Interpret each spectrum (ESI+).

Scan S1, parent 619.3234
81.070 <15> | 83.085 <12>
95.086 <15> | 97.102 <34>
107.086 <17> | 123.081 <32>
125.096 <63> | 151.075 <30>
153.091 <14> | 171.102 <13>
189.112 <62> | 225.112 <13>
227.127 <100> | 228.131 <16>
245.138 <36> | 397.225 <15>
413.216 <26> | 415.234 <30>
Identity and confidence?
Best ion formula, uncertain: C32H47N2O10+. The call may need more than this one scan. Retention 268 s.
Possible structures for C16H23NO5 [2M+H]+ (probability): COC(=O)C1(C(O)C2C=CCCC2)NC(=O)C2CCOC21C: 0.27; CN1C(=O)C(CCO)C2(C)OC(=O)C12C(O)C1C=CCCC1: 0.03; other: 0.70
Peaks: 81.070 C6H9+; 83.085 C6H11+; 95.086 C7H11+; 97.102 C7H13+; 107.086 C8H11+; 151.075 C9H11O2+; 171.102 C9H15O3+; 189.112 C9H17O4+; 225.112 C12H17O4+; 227.127 C12H19O4+; 245.138 C12H21O5+; 397.225 C24H31NO4+•; 413.216 C21H33O8+; 415.234 C21H35O8+

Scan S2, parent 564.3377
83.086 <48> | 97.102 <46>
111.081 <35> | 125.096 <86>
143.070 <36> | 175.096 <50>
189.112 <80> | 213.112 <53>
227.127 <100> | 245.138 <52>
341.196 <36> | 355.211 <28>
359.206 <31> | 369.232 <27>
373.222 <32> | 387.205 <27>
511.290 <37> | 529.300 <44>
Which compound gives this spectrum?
Best ion formula, uncertain: C27H50NO11+. Retention 270 s.
Peaks: 83.086 C6H11+; 97.102 C7H13+; 111.081 C7H11O+; 143.070 C7H11O3+; 175.096 C8H15O4+; 189.112 C9H17O4+; 213.112 C11H17O4+; 227.127 C12H19O4+; 245.138 C12H21O5+; 341.196 C18H29O6+; 355.211 C19H31O6+; 359.206 C18H31O7+; 373.222 C19H33O7+ loss of C8H17NO4; 511.290 C27H43O9+ loss of 2 H2O + NH3; 529.300 C27H45O10+ loss of H2O + NH3

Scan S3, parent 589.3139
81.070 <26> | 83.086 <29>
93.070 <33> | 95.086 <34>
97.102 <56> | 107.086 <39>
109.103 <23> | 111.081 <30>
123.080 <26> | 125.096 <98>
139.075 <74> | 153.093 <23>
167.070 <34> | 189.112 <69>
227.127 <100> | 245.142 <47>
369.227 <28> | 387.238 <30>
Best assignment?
Small ions: 111.081 C7H11O+, 107.086 C8H11+, 97.102 C7H13+, 95.086 C7H11+, 93.070 C7H9+, 83.086 C6H11+, 81.070 C6H9+. Candidate ion formulas, none certain: C36H45O7+ 0.22. Retention 266 s.

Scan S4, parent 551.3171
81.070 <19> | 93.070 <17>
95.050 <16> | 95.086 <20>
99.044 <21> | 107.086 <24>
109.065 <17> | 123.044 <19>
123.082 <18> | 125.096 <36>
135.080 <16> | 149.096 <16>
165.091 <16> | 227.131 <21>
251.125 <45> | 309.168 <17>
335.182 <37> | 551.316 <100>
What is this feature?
Small ions: 109.065 C7H9O+, 107.086 C8H11+, 99.044 C5H7O2+, 95.086 C7H11+, 95.050 C6H7O+, 93.070 C7H9+, 81.070 C6H9+. Candidate ion formulas, none certain: C25H47N2O11+ 0.47. Retention 266 s.

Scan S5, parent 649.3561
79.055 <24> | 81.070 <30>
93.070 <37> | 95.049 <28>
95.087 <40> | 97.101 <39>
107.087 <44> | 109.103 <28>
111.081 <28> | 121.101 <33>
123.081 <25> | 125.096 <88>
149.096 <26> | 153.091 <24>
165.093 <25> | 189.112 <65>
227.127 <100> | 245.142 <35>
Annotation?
Small ions: 111.081 C7H11O+, 97.101 C7H13+, 95.049 C6H7O+, 93.070 C7H9+, 81.070 C6H9+, 79.055 C6H7+. Retention 272 s.

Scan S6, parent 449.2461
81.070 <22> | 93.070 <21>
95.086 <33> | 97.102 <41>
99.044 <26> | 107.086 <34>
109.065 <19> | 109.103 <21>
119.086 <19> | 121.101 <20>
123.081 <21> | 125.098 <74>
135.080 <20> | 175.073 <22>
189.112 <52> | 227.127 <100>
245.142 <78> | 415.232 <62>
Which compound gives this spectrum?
Small ions: 119.086 C9H11+, 109.065 C7H9O+, 107.086 C8H11+, 99.044 C5H7O2+, 97.102 C7H13+, 95.086 C7H11+, 93.070 C7H9+, 81.070 C6H9+. Retention 273 s.

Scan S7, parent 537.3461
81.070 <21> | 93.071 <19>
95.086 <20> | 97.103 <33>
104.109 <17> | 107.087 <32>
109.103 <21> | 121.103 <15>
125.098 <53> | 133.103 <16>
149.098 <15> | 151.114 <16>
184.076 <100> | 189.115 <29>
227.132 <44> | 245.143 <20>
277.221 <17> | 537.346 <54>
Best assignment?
Small ions: 95.086 C7H11+, 81.070 C6H9+. Retention 273 s.

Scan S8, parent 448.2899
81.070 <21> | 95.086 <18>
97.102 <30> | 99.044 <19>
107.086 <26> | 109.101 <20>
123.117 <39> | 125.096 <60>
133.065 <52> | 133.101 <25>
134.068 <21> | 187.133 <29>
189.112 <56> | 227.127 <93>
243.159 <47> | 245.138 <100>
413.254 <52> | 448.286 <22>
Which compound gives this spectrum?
Best ion formula, uncertain: C22H42NO8+. Retention 267 s.
Peaks: 81.070 C6H9+; 95.086 C7H11+; 97.102 C7H13+; 99.044 C5H7O2+; 107.086 C8H11+; 109.101 C8H13+; 123.117 C9H15+; 133.065 C9H9O+; 187.133 C10H19O3+; 189.112 C9H17O4+; 227.127 C12H19O4+; 243.159 C13H23O4+; 245.138 C12H21O5+; 413.254 C22H37O7+ loss of H2O + NH3; 448.286 precursor

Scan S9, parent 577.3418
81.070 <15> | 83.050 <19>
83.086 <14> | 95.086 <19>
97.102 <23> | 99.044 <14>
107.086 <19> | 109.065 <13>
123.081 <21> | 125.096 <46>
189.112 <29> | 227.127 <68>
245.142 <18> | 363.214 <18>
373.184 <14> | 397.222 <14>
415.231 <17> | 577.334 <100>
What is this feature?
Small ions: 109.065 C7H9O+, 107.086 C8H11+, 99.044 C5H7O2+, 97.102 C7H13+, 95.086 C7H11+, 83.086 C6H11+, 83.050 C5H7O+, 81.070 C6H9+. Retention 272 s.

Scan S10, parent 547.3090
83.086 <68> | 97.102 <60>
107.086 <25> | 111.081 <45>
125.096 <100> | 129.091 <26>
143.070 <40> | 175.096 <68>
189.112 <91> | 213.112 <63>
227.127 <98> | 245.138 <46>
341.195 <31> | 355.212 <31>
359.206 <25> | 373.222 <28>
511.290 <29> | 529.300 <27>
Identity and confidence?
Best ion formula, uncertain: C27H47O11+. Retention 270 s.
Peaks: 83.086 C6H11+; 97.102 C7H13+; 107.086 C8H11+; 111.081 C7H11O+; 129.091 C7H13O2+; 143.070 C7H11O3+; 175.096 C8H15O4+; 189.112 C9H17O4+; 213.112 C11H17O4+; 227.127 C12H19O4+; 245.138 C12H21O5+; 341.195 C18H29O6+; 355.212 C19H31O6+ loss of C8H16O5; 359.206 C18H31O7+ loss of C9H16O4; 373.222 C19H33O7+ loss of C8H14O4; 511.290 C27H43O9+ loss of 2 H2O; 529.300 C27H45O10+ loss of H2O

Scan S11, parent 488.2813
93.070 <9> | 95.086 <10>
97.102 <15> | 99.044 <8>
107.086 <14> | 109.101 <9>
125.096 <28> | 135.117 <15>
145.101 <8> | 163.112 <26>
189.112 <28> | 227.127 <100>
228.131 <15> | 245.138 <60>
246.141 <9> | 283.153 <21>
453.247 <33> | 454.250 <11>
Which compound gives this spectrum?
Small ions: 145.101 C11H13+, 135.117 C10H15+, 109.101 C8H13+, 107.086 C8H11+, 99.044 C5H7O2+, 97.102 C7H13+, 95.086 C7H11+, 93.070 C7H9+. Retention 267 s.

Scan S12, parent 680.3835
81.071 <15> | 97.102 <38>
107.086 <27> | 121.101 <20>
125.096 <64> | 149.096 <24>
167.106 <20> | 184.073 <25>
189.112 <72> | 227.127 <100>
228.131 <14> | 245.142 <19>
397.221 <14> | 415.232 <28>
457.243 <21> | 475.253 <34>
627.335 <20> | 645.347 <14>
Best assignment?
Best ion formula, uncertain: C32H58NO14+. Retention 272 s.
Peaks: 81.071 C6H9+; 97.102 C7H13+; 107.086 C8H11+; 167.106 C10H15O2+; 184.073 C9H12O4+•; 189.112 C9H17O4+; 227.127 C12H19O4+; 245.142 C15H19NO2+•; 397.221 C21H33O7+; 415.232 C21H35O8+; 457.243 C23H37O9+; 475.253 C23H39O10+; 627.335 C32H51O12+ loss of 2 H2O + NH3; 645.347 C32H53O13+ loss of H2O + NH3

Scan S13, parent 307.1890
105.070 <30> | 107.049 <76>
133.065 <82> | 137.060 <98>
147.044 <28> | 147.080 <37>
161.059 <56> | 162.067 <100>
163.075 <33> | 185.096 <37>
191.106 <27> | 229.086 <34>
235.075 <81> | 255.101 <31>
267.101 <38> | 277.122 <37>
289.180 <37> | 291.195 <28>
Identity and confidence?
Best ion formula, uncertain: C18H27O4+. A better scan would help confirm this. Retention 273 s.
Peaks: 105.070 C8H9+; 107.049 C7H7O+; 133.065 C9H9O+ loss of C9H18O3; 137.060 C8H9O2+ loss of C10H18O2; 147.044 C9H7O2+ loss of C9H20O2; 147.080 C10H11O+ loss of C8H16O3; 161.059 C10H9O2+ loss of C8H18O2; 162.067 C10H10O2+•; 163.075 C10H11O2+ loss of C8H16O2; 191.106 C12H15O2+ loss of C6H12O2; 289.180 C18H25O3+ loss of H2O

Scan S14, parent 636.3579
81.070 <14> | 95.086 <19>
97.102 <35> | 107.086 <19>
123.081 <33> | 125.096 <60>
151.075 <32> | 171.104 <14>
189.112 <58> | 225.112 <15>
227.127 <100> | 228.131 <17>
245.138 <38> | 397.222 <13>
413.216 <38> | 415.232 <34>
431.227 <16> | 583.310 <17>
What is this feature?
Best ion formula, uncertain: C30H54NO13+. Retention 269 s.
Peaks: 81.070 C6H9+; 95.086 C7H11+; 97.102 C7H13+; 107.086 C8H11+; 151.075 C9H11O2+; 171.104 C12H13N+•; 189.112 C9H17O4+; 225.112 C12H17O4+; 227.127 C12H19O4+; 245.138 C12H21O5+; 397.222 C21H33O7+; 413.216 C21H33O8+; 415.232 C21H35O8+; 431.227 C21H35O9+; 583.310 C30H47O11+ loss of 2 H2O + NH3

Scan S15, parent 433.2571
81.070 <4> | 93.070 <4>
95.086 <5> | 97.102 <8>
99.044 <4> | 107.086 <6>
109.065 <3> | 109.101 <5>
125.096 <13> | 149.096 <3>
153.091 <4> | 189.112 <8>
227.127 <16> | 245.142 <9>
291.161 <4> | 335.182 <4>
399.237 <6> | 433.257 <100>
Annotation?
Small ions: 109.101 C8H13+, 109.065 C7H9O+, 107.086 C8H11+, 99.044 C5H7O2+, 97.102 C7H13+, 95.086 C7H11+, 93.070 C7H9+, 81.070 C6H9+. Retention 271 s.

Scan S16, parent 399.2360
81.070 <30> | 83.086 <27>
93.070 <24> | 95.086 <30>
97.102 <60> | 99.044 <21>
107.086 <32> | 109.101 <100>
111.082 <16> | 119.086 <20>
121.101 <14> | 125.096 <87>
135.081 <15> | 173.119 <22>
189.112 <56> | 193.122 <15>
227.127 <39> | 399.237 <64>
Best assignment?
Ion C21H35O7+, likely [M+H]+ of C21H34O7; structure open. Retention 274 s.
Peaks: 81.070 C6H9+; 83.086 C6H11+; 93.070 C7H9+; 95.086 C7H11+; 97.102 C7H13+; 99.044 C5H7O2+; 107.086 C8H11+; 109.101 C8H13+; 119.086 C9H11+; 189.112 C9H17O4+; 193.122 C12H17O2+; 227.127 C12H19O4+ loss of C9H16O3; 399.237 precursor

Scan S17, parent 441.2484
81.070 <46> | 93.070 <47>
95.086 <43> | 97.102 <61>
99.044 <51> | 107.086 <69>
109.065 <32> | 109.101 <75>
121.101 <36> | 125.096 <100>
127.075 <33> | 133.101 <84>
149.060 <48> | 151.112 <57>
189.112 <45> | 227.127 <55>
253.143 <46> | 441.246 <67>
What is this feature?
Best ion formula, uncertain: C23H37O8+. Retention 269 s.
Peaks: 81.070 C6H9+; 93.070 C7H9+; 95.086 C7H11+; 97.102 C7H13+; 99.044 C5H7O2+; 107.086 C8H11+; 109.065 C7H9O+; 109.101 C8H13+; 127.075 C7H11O2+; 149.060 C9H9O2+; 151.112 C10H15O+; 189.112 C9H17O4+; 227.127 C12H19O4+; 253.143 C14H21O4+ loss of C9H16O4; 441.246 precursor

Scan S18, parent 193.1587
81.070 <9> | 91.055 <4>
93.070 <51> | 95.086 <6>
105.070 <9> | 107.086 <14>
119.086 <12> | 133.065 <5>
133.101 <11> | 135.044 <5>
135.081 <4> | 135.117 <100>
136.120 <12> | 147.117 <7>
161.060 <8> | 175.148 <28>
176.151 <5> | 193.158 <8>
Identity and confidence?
Ion C13H21O+, likely [M+H]+ of C13H20O; structure open. Retention 270 s.
Possible structures for C13H20O [M+H]+ (probability): Ionone, CC(=O)C=CC1C(C)=CCCC1(C)C: 0.10; 1-(3-methyl-6-prop-1-en-2-ylcyclohex-2-en-1-yl)propan-2-one, C=C(C)C1CCC(C)=CC1CC(C)=O: 0.05; pseudoionone, CC(=O)C=CC=C(C)CCC=C(C)C: 0.04; other: 0.81
Peaks: 81.070 C6H9+ loss of C7H12O; 91.055 C7H7+ loss of C6H14O; 93.070 C7H9+ loss of C6H12O; 95.086 C7H11+ loss of C6H10O; 105.070 C8H9+ loss of C5H12O; 107.086 C8H11+ loss of C5H10O; 119.086 C9H11+ loss of C4H10O; 135.117 C10H15+ loss of C3H6O; 147.117 C11H15+ loss of C2H6O; 175.148 C13H19+ loss of H2O; 193.158 precursor

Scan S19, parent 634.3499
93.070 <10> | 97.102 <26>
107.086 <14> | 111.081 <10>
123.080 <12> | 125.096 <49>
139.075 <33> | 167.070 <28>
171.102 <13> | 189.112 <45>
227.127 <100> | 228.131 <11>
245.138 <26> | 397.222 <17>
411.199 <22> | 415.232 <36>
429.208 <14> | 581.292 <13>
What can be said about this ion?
Small ions: 171.102 C9H15O3+, 111.081 C7H11O+, 107.086 C8H11+, 97.102 C7H13+, 93.070 C7H9+. Retention 271 s.

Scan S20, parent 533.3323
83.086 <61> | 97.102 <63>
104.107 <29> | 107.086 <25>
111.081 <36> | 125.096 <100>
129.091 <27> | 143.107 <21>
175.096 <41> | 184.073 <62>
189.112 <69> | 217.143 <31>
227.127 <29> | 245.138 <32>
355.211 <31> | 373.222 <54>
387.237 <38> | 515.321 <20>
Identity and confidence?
Mass differences fit H2O to 515.321. Small ions: 143.107 C8H15O2+, 129.091 C7H13O2+, 111.081 C7H11O+, 107.086 C8H11+, 104.107 C5H14NO+, 97.102 C7H13+, 83.086 C6H11+. Possible markers: 104.107 (choline). Candidate ion formulas, none certain: C28H45N4O6+ 0.19. Retention 274 s.

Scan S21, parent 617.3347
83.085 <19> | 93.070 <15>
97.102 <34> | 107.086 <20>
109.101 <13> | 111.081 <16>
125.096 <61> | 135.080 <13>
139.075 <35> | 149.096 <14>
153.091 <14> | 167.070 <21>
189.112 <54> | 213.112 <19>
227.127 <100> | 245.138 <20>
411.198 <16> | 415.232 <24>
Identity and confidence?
Small ions: 111.081 C7H11O+, 109.101 C8H13+, 107.086 C8H11+, 97.102 C7H13+, 93.070 C7H9+, 83.085 C6H11+. Candidate ion formulas, none certain: C31H53O10S+ 0.11. Retention 273 s.

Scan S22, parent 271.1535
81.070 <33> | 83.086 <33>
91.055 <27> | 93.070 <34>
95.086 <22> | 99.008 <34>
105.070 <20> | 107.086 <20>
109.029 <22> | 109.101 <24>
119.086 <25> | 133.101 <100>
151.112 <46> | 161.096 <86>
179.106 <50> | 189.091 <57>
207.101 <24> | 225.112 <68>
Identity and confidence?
Tentatively the lipid FA 12:3;O3 ethyl ester (C14H22O5, [M+H]+). Retention 268 s.
Peaks: 81.070 C6H9+ loss of C8H14O5; 83.086 C6H11+ loss of C8H12O5; 91.055 C7H7+ loss of C7H16O5; 93.070 C7H9+ loss of C7H14O5; 95.086 C7H11+ loss of C7H12O5; 99.008 C4H3O3+ loss of C10H20O2; 105.070 C8H9+ loss of C6H14O5; 107.086 C8H11+ loss of C6H12O5; 109.029 C6H5O2+ loss of C8H18O3; 109.101 C8H13+ loss of C6H10O5; 119.086 C9H11+ loss of C5H12O5; 151.112 C10H15O+ loss of C4H8O4; 161.096 C11H13O+ loss of C3H10O4; 179.106 C11H15O2+ loss of C3H8O3; 189.091 C12H13O2+ loss of C2H10O3; 207.101 C12H15O3+ loss of C2H8O2; 225.112 C12H17O4+ loss of C2H6O

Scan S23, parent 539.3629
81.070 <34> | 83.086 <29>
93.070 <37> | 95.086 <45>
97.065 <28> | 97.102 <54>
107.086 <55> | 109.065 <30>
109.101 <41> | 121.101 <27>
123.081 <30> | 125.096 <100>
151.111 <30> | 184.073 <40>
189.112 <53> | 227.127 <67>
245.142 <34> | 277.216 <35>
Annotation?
Small ions: 109.101 C8H13+, 109.065 C7H9O+, 107.086 C8H11+, 97.102 C7H13+, 97.065 C6H9O+, 95.086 C7H11+, 93.070 C7H9+, 83.086 C6H11+, 81.070 C6H9+. Candidate ion formulas, none certain: C27H57O6P2+ 0.44. Retention 272 s.

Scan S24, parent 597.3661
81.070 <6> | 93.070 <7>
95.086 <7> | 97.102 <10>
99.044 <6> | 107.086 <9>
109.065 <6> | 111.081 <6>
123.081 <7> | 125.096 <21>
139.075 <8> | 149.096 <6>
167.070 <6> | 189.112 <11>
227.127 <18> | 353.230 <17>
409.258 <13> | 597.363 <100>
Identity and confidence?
Small ions: 111.081 C7H11O+, 109.065 C7H9O+, 107.086 C8H11+, 99.044 C5H7O2+, 97.102 C7H13+, 95.086 C7H11+, 93.070 C7H9+, 81.070 C6H9+. Retention 272 s.

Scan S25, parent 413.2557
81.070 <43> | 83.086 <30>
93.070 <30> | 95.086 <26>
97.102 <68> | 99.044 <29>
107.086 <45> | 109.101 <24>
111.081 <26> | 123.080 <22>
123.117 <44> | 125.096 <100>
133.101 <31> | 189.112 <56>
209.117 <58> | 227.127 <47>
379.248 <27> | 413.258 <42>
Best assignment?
Small ions: 123.117 C9H15+, 111.081 C7H11O+, 109.101 C8H13+, 107.086 C8H11+, 99.044 C5H7O2+, 97.102 C7H13+, 95.086 C7H11+, 93.070 C7H9+, 83.086 C6H11+, 81.070 C6H9+. Retention 267 s.

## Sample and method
Listed for the study as a whole: Homo sapiens, environmental samples
Instrument: Orbitrap (Q-Exactive)
Study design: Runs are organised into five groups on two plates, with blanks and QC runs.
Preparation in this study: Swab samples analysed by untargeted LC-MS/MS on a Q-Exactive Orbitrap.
Material: swab
Accession: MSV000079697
